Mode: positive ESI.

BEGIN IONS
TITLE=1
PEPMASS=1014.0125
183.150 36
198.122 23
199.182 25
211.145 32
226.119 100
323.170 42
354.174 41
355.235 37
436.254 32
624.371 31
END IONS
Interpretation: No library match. No formula scored well. Elutes at 4.9 min.

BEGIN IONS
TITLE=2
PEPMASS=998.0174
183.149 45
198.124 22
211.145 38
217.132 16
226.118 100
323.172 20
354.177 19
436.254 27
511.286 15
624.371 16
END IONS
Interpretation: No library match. No formula scored well. Elutes at 5.1 min.

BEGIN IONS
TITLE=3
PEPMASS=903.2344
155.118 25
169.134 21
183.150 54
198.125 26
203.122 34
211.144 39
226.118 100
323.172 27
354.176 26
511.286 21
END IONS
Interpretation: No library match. No formula scored well. Small ions: 155.118 C8H15N2O+. Elutes at 5.1 min.

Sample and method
Organism: Homo sapiens
Acquired on: maXis
Run details: extract: methanol-water (4:1); material: breast milk; method: positive ESI, C18 RP-UPLC, maXis Impact, 5 uL injection; clinical group: healthy
Tags: breast milk, GNPS, SEED CMI
Accession: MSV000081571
